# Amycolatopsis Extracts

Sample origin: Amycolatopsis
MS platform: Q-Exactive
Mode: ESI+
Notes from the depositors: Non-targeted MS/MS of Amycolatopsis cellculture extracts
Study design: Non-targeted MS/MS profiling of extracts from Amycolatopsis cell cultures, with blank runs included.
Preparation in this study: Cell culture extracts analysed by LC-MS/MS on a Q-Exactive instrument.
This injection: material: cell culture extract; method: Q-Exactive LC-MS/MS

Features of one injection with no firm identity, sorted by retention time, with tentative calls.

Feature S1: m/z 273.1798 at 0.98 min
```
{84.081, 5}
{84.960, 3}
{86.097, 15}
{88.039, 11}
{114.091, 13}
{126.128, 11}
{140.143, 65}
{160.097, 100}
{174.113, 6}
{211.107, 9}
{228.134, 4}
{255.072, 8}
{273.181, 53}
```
Tentative composition C13H25N2O4+. Likely class: Carboxylic acids and derivatives. Estimated probability 0.53.
Peak formulas, by exact mass: 84.081 C5H10N+ (C8H15NO4 lost); 86.097 C5H12N+ (C8H13NO4 lost); 88.039 C3H6NO2+ (C10H19NO2 lost); 114.091 C6H12NO+ (C7H13NO3 lost); 126.128 C8H16N+ (C5H9NO4 lost); 140.143 C9H18N+ (C4H7NO4 lost); 160.097 C7H14NO3+ (C6H11NO lost); 174.113 C8H16NO3+ (C5H9NO lost); 211.107 C10H15N2O3+ (C3H10O lost); 273.181 C13H25N2O4+ (precursor)

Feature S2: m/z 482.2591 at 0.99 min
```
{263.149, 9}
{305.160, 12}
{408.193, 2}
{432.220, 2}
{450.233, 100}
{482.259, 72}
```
Neutral losses: CH4O to 450.233. Tentative formulas, best first: C21H40NO11+, score 0.60. If C21H40NO11+: peaks explained: 450.233 C20H36NO10+, 305.160 C14H25O7+, 263.149 C12H23O6+.

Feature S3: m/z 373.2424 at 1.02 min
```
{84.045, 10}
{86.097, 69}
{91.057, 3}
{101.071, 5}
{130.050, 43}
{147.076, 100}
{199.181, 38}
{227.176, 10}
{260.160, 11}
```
Tentatively Ile-Ile-Gln, CCC(C)C(N)C(=O)NC(C(=O)NC(CCC(N)=O)C(=O)O)C(C)CC or a related isomer (C17H32N4O5, [M+H]+). Likely class: Polypeptides. Estimated probability 0.52.
Peak formulas, by exact mass: 84.045 C4H6NO+; 86.097 C5H12N+; 101.071 C4H9N2O+; 130.050 C5H8NO3+; 147.076 C5H11N2O3+; 199.181 C11H23N2O+ (C6H10N2O4 lost); 227.176 C12H23N2O2+ (C5H10N2O3 lost); 260.160 C11H22N3O4+ (C6H11NO lost)
Ranked candidates for C17H32N4O5 [M+H]+: Leu-Leu-Gln, CC(C)CC(N)C(=O)NC(CC(C)C)C(=O)NC(CCC(N)=O)C(=O)O 12%; Ile-Ile-Gln, CCC(C)C(N)C(=O)NC(C(=O)NC(CCC(N)=O)C(=O)O)C(C)CC 9%; Leu-Ile-Gln, CCC(C)C(NC(=O)C(N)CC(C)C)C(=O)NC(CCC(N)=O)C(=O)O 8%; Ile-Leu-Gln, CCC(C)C(N)C(=O)NC(CC(C)C)C(=O)NC(CCC(N)=O)C(=O)O 7%; something else 64%

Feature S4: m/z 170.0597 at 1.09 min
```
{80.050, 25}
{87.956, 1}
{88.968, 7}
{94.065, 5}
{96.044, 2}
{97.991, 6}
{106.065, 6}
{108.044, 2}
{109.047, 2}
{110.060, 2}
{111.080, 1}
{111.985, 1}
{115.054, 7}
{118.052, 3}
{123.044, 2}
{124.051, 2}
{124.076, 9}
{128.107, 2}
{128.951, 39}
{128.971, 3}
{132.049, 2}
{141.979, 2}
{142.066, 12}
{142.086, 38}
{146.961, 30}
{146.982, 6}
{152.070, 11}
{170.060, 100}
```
Composition C11H8NO+; not identified further. A better scan would help confirm this.

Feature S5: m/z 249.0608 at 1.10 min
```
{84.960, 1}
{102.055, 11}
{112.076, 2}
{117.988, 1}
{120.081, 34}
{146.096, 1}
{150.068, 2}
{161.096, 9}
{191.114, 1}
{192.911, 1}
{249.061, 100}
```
By mass alone: 102.055 C4H8NO2+.

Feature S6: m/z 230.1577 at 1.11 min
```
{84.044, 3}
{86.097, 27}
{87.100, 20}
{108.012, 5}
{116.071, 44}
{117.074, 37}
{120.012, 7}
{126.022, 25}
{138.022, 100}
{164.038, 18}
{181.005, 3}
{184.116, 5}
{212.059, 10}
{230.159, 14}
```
Tentative composition C11H21N2O3+. The selected precursor is its M+1 isotope peak.

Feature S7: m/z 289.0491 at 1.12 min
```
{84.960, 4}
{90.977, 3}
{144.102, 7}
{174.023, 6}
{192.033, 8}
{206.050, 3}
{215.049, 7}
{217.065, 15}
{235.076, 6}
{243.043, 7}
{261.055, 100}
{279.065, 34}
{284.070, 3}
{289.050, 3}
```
Neutral losses: CO to 261.055.

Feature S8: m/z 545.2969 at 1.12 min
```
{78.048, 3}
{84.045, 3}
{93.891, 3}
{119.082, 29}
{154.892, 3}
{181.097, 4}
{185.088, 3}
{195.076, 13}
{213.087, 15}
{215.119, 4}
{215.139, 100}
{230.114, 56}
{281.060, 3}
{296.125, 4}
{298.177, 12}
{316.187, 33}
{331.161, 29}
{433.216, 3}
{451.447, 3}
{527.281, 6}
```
By mass alone: 119.082 C4H11N2O2+. Tentative formulas, best first: C28H41N4O7+, score 0.15.

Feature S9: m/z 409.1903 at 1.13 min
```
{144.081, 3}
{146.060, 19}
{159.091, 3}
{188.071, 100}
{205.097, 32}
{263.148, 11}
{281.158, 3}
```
Tentative formulas, best first: C19H29N4O4S+, score 0.23.

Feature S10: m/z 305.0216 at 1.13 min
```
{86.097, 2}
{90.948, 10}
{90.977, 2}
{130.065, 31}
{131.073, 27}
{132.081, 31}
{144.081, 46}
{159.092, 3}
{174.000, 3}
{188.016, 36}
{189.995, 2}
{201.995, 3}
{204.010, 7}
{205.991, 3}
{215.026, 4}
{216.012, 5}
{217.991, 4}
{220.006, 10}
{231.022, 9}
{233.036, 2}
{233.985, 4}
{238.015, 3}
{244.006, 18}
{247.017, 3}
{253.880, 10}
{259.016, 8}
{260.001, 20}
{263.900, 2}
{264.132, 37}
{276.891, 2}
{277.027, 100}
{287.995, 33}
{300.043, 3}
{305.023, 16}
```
Probably not a sample metabolite as such: iron adduct ion, FeC12H13N2O4+. Estimated probability 0.71.

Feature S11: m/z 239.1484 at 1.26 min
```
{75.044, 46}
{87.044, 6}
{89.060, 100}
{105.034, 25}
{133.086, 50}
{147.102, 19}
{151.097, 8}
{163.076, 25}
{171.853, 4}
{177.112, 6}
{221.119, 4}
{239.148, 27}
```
Likely pentaethylene glycol, OCCOCCOCCOCCOCCO (C10H22O6, [M+H]+). Likely class: Organooxygen compounds. Estimated probability 0.80.
Peak formulas, by exact mass: 75.044 C3H7O2+ (C7H16O4 lost); 87.044 C4H7O2+ (C6H16O4 lost); 89.060 C4H9O2+ (piece *CCOCCO); 105.034 C7H5O+ (C3H18O5 lost); 133.086 C6H13O3+ (piece *CCOCCOCCO); 147.102 C7H15O3+ (C3H8O3 lost); 151.097 C6H15O4+ (piece *OCCOCCOCCO); 177.112 C8H17O4+ (piece *CCOCCOCCOCCO); 239.148 C10H23O6+ (precursor)
Ranked candidates for C10H22O6 [M+H]+: pentaethylene glycol, OCCOCCOCCOCCOCCO 80%; something else 20%

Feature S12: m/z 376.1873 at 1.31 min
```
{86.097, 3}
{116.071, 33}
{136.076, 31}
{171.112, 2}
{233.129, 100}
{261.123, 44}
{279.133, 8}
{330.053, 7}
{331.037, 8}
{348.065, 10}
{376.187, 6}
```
Likely Pro-Tyr-Pro, O=C(NC(Cc1ccc(O)cc1)C(=O)N1CCCC1C(=O)O)C1CCCN1 or a close isomer (C19H25N3O5, [M+H]+). Estimated probability 0.72.
Peak formulas, by exact mass: 116.071 C5H10NO2+; 136.076 C8H10NO+; 233.129 C13H17N2O2+ (C6H9NO3 lost); 261.123 C14H17N2O3+ (C5H9NO2 lost); 279.133 C14H19N2O4+ (C5H7NO lost); 376.187 C19H26N3O5+ (precursor)
Ranked candidates for C19H25N3O5 [M+H]+: Pro-Tyr-Pro, O=C(NC(Cc1ccc(O)cc1)C(=O)N1CCCC1C(=O)O)C1CCCN1 72%; something else 28%

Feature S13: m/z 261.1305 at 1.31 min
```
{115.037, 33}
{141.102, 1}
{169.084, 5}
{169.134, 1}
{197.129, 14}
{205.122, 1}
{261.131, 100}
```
Likely pentaethylene glycol, OCCOCCOCCOCCOCCO (C10H22O6, [M+Na]+). Likely class: Organooxygen compounds. Another ion of the same compound would help confirm this. Estimated probability 0.80.
Peak formulas, by exact mass: 115.037 C3H8NaO3+ (C7H14O3 lost); 169.084 C7H14NaO3+ (C3H8O3 lost); 261.131 C10H22NaO6+ (precursor)

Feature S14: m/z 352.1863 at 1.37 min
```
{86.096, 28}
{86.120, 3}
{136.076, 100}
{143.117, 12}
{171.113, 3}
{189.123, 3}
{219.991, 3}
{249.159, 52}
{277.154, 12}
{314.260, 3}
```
Tentatively Tyr-Leu-Gly, CC(C)CC(NC(=O)C(N)Cc1ccc(O)cc1)C(=O)NCC(=O)O or a related isomer (C17H25N3O5, [M+H]+). Estimated probability 0.53.
Peak formulas, by exact mass: 86.096 C5H12N+; 136.076 C8H10NO+; 143.117 C7H15N2O+; 249.159 C14H21N2O2+ (C3H5NO3 lost); 277.154 C15H21N2O3+ (C2H5NO2 lost)
Ranked candidates for C17H25N3O5 [M+H]+: Tyr-Leu-Gly, CC(C)CC(NC(=O)C(N)Cc1ccc(O)cc1)C(=O)NCC(=O)O 40%; Tyr-Ile-Gly, CCC(C)C(NC(=O)C(N)Cc1ccc(O)cc1)C(=O)NCC(=O)O 11%; something else 49%

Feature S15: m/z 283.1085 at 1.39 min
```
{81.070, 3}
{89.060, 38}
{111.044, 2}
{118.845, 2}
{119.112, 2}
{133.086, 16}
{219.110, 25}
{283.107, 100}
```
Likely formula C11H20N2O3S ([M+Na]+, ion C11H20N2NaO3S+). Another ion of the same compound would help confirm this. Estimated probability 0.78.
Peak formulas, by exact mass: 81.070 C6H9+; 111.044 C6H7O2+ (C5H13N2NaOS lost); 219.110 C10H16N2NaO2+ (CH4OS lost); 283.107 C11H20N2NaO3S+ (precursor)

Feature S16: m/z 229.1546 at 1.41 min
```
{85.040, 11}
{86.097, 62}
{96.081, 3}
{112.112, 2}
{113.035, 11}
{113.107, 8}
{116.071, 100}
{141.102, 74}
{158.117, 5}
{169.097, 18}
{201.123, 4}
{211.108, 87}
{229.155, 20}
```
Tentatively 1-[(2S)-2-aminohexanoyl]pyrrolidine-2-carboxylic acid, CCCCC(N)C(=O)N1CCCC1C(=O)O or a related isomer (C11H20N2O3, [M+H]+). Likely class: Carboxylic acids and derivatives. Estimated probability 0.50.
Peak formulas, by exact mass: 85.040 C3H5N2O+ (C8H16O2 lost); 86.097 C5H12N+ (C6H9NO3 lost); 113.035 C4H5N2O2+ (C7H16O lost); 113.107 C6H13N2+ (C5H8O3 lost); 116.071 C5H10NO2+ (C6H11NO lost); 141.102 C7H13N2O+ (C4H8O2 lost); 158.117 C8H16NO2+ (C3H5NO lost); 169.097 C8H13N2O2+ (C3H8O lost); 229.155 C11H21N2O3+ (precursor)
